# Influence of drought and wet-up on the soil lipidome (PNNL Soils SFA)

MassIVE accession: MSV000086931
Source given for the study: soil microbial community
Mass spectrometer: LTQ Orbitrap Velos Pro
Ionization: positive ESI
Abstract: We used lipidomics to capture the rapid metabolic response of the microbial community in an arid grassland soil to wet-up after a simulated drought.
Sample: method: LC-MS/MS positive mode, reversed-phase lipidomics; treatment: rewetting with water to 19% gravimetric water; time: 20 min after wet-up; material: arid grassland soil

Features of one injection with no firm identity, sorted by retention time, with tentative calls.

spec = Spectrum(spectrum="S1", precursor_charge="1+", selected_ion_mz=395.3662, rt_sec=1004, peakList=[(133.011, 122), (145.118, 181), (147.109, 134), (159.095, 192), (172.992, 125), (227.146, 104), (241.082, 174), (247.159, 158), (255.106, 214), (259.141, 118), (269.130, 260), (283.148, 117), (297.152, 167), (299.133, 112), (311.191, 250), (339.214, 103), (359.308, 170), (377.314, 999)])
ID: Ion formula probably C29H47+. This scan alone may not settle the call. Some main peaks are unassigned, so the spectrum may be mixed.

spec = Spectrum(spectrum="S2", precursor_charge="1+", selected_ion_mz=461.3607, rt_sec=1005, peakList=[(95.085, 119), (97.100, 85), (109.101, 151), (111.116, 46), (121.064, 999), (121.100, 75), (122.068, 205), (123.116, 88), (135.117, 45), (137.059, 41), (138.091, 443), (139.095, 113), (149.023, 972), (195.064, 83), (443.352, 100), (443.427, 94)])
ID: Likely formula C29H48O4 ([M+H]+, ion C29H49O4+). Confidence 0.82.
Peak assignments: 443.352: C29H47O3+ (H2O lost); 195.064: C10H11O4+; 149.023: C8H5O3+; 137.059: C8H9O2+; 135.117: C10H15+; 123.116: C9H15+; 121.100: C9H13+; 121.064: C8H9O+; 111.116: C8H15+; 109.101: C8H13+; 97.100: C7H13+; 95.085: C7H11+

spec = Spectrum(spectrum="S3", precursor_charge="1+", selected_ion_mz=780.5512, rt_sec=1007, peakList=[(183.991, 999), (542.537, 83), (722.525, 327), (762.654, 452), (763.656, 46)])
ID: Ion formula probably C44H79NO8P+. Confidence 0.85.
Peak assignments: 722.525: C42H75O7P+•; 183.991: C7H5O4P+•

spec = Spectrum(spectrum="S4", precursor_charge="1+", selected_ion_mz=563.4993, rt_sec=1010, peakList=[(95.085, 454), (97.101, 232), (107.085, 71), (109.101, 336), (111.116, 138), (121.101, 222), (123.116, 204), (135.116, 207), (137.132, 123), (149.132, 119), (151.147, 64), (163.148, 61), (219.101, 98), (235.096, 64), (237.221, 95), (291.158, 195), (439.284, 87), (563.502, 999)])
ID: Ion formula probably C36H67O4+.
Peak assignments: 563.502: C36H67O4+ precursor; 237.221: C16H29O+; 163.148: C12H19+; 151.147: C11H19+; 149.132: C11H17+; 137.132: C10H17+; 135.116: C10H15+; 123.116: C9H15+; 121.101: C9H13+; 111.116: C8H15+; 109.101: C8H13+; 107.085: C8H11+; 97.101: C7H13+; 95.085: C7H11+

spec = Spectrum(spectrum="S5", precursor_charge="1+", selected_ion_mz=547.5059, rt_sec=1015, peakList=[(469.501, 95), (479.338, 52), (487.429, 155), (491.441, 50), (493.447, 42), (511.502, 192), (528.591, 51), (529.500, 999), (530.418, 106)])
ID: Ion formula probably C36H67O3+. This scan alone may not settle the call.

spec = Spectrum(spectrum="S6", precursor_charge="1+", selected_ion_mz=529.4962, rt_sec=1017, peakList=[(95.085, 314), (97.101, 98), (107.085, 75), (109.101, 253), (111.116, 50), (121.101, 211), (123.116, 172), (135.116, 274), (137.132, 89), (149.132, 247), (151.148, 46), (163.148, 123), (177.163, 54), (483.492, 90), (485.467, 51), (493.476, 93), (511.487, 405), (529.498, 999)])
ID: Ion formula probably C36H65O2+. Confidence 0.78.
Peak assignments: 529.498: C36H65O2+ precursor; 511.487: C36H63O+ (H2O lost); 493.476: C36H61+ (2 H2O lost); 483.492: C35H63+ (CH2O2 lost); 177.163: C13H21+; 163.148: C12H19+; 151.148: C11H19+; 149.132: C11H17+; 137.132: C10H17+; 135.116: C10H15+; 123.116: C9H15+; 121.101: C9H13+; 111.116: C8H15+; 109.101: C8H13+; 107.085: C8H11+; 97.101: C7H13+; 95.085: C7H11+

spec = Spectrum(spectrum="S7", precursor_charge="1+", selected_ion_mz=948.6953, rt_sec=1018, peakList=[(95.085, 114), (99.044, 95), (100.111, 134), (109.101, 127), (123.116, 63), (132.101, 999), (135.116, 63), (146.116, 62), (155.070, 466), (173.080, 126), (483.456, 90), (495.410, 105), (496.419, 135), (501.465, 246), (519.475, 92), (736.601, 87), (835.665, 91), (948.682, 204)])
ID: Small ions: 155.070 C8H11O3+, 135.116 C10H15+, 132.101 C6H14NO2+, 123.116 C9H15+, 109.101 C8H13+, 100.111 C6H14N+, 95.085 C7H11+.

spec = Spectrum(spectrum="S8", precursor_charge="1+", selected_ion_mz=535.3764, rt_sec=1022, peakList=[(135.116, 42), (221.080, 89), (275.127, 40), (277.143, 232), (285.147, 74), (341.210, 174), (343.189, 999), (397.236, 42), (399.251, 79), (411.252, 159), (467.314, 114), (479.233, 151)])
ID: Ion formula probably C35H51O4+. Class: Prenol lipids. Confidence 0.76.
Peak assignments: 467.314: C30H43O4+ (C5H8 lost); 411.252: C26H35O4+ (C9H16 lost); 399.251: C25H35O4+ (C10H16 lost); 397.236: C25H33O4+ (C10H18 lost); 343.189: C21H27O4+ (C14H24 lost); 341.210: C22H29O3+ (C13H22O lost); 285.147: C18H21O3+; 277.143: C16H21O4+; 275.127: C16H19O4+; 221.080: C12H13O4+; 135.116: C10H15+

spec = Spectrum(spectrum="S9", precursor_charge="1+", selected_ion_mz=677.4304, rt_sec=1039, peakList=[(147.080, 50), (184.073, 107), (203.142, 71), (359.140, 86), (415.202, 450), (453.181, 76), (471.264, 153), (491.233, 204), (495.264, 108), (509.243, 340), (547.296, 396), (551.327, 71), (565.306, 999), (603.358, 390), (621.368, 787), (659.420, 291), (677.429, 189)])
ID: Ion formula probably C42H62O5P+. Confidence 0.51.
Peak assignments: 677.429: C42H62O5P+ precursor; 659.420: C42H60O4P+ (H2O lost); 621.368: C38H54O5P+ (C4H8 lost); 603.358: C38H52O4P+ (C4H10O lost); 565.306: C34H46O5P+ (C8H16 lost); 551.327: C34H48O4P+ (C8H14O lost); 547.296: C34H44O4P+ (C8H18O lost); 509.243: C30H38O5P+ (C12H24 lost); 495.264: C30H40O4P+ (C12H22O lost); 491.233: C30H36O4P+ (C12H26O lost); 471.264: C28H40O4P+; 453.181: C26H30O5P+; 415.202: C24H32O4P+; 359.140: C20H24O4P+; 203.142: C14H19O+; 147.080: C10H11O+

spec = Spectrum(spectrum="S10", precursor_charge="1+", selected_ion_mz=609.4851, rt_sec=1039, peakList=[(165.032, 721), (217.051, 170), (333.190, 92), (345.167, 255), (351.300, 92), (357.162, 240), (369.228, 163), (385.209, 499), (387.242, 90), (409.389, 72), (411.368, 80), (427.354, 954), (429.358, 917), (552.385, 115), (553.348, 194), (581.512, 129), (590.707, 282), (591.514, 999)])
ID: Ion formula probably C40H65O4+. Some main peaks are unassigned, so the spectrum may be mixed.

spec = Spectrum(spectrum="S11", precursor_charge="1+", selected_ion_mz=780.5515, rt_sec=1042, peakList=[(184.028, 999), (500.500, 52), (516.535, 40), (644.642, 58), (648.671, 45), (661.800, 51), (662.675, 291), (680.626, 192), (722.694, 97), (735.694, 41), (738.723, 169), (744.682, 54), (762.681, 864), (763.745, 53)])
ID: Ion formula probably C44H79NO8P+.

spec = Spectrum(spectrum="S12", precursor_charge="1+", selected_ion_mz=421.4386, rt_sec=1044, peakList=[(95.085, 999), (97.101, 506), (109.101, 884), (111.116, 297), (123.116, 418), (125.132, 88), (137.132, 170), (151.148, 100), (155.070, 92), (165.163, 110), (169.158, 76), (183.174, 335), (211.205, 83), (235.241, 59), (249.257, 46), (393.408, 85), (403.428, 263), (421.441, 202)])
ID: Likely formula C29H56O ([M+H]+, ion C29H57O+). Confidence 0.79.
Ranked candidates for C29H56O [M+H]+: 18% nonacos-10-en-2-one, CCCCCCCCCCCCCCCCCCC=CCCCCCCCC(C)=O; 82% none of these
Peak assignments: 421.441: C29H57O+ precursor; 403.428: C29H55+ (H2O lost); 393.408: C27H53O+ (C2H4 lost); 249.257: C18H33+ (C11H24O lost); 235.241: C17H31+ (C12H26O lost); 211.205: C14H27O+; 183.174: C12H23O+; 169.158: C11H21O+; 165.163: C12H21+; 151.148: C11H19+; 137.132: C10H17+; 125.132: C9H17+; 123.116: C9H15+; 111.116: C8H15+; 109.101: C8H13+; 97.101: C7H13+; 95.085: C7H11+

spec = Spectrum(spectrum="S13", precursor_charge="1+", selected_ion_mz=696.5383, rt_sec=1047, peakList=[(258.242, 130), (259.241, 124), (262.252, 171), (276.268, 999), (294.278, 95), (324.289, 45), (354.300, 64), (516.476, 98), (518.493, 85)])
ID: Tentatively the lipid HexCer 34:3;O2 (C40H73NO8, [M+H]+). Confidence 0.59.
Peak assignments: 518.493: C34H64NO2+ (C6H10O6 lost); 516.476: C34H62NO2+ (C6H12O6 lost); 354.300: C21H40NO3+; 324.289: C20H38NO2+; 294.278: C19H36NO+; 276.268: C19H34N+; 262.252: C18H32N+; 259.241: C19H31+; 258.242: C15H32NO2+

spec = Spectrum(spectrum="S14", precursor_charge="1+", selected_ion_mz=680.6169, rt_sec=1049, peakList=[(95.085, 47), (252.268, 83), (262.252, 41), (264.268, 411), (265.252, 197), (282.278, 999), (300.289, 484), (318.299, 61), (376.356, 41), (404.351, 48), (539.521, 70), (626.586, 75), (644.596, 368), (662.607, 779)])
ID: Probably Cer 42:2;O4, C42H81NO5, as [M+H]+. Confidence 0.78.
Peak assignments: 662.607: C42H80NO4+ (H2O lost); 644.596: C42H78NO3+ (2 H2O lost); 626.586: C42H76NO2+ (3 H2O lost); 376.356: C25H46NO+; 318.299: C18H40NO3+; 300.289: C18H38NO2+; 282.278: C18H36NO+; 265.252: C18H33O+; 264.268: C18H34N+; 262.252: C18H32N+; 252.268: C17H34N+; 95.085: C7H11+

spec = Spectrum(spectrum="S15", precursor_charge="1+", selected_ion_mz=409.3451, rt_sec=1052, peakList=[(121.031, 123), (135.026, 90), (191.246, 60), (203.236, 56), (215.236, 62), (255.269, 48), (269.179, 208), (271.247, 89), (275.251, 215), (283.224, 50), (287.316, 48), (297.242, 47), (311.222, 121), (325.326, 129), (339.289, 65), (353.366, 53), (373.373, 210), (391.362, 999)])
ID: Ion formula C29H45O+; adduct and structure open. This scan alone may not settle the call. Some main peaks are unassigned, so the spectrum may be mixed.

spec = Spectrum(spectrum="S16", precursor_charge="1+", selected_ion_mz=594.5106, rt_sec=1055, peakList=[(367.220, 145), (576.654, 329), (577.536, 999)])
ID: Reads as inorganic or metal-containing ion. Confidence 0.65.

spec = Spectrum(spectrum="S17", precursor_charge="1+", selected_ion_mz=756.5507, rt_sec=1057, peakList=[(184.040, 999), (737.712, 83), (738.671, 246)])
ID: Ion formula probably C42H79NO8P+. This scan alone may not settle the call.

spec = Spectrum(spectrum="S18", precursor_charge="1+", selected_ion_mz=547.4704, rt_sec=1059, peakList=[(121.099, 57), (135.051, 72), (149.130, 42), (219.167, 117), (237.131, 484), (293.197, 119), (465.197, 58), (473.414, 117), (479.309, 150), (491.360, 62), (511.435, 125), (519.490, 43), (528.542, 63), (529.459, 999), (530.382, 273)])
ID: Ion formula probably C35H63O4+.

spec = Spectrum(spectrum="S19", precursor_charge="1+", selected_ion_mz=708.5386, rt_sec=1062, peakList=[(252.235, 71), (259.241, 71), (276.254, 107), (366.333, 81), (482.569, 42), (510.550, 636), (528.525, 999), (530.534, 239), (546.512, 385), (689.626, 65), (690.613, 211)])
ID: Ion formula C41H74NO8+; adduct and structure open. This scan alone may not settle the call. Confidence 0.96.
Peak assignments: 546.512: C40H66+•; 528.525: C37H68O+•; 259.241: C19H31+

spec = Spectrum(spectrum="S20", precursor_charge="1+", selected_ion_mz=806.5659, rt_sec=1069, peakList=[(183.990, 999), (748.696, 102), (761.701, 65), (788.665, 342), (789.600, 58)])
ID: Ion formula probably C46H81NO8P+. This scan alone may not settle the call. Confidence 0.75.
Peak assignments: 183.990: C7H5O4P+•

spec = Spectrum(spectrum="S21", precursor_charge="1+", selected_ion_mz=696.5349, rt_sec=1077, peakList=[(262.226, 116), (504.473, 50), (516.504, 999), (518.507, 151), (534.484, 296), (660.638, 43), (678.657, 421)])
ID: Ion formula probably C40H74NO8+. This scan alone may not settle the call.

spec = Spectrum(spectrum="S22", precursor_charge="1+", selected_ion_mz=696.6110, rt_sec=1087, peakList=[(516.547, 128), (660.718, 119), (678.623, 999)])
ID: Ion formula C42H82NO6+; adduct and structure open. This scan alone may not settle the call. Some main peaks are unassigned, so the spectrum may be mixed.

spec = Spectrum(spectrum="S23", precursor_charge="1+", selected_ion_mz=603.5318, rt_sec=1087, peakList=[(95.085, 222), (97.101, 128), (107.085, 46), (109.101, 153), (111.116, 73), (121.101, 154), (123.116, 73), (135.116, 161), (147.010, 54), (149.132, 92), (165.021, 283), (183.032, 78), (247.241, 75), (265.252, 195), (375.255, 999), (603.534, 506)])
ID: Ion formula probably C39H71O4+.

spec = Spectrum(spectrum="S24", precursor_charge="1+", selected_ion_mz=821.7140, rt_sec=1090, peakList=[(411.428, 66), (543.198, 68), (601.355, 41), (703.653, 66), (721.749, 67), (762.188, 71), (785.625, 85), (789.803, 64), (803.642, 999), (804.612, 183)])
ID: Ion formula probably C58H93O2+. Another ion of the same compound would help confirm this. Some main peaks are unassigned, so the spectrum may be mixed.

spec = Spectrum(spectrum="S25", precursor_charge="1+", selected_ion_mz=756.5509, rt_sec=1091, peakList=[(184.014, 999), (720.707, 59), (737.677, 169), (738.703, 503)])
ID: Ion formula probably C42H79NO8P+. Class: Glycerophospholipids. This scan alone may not settle the call. Confidence 0.84.
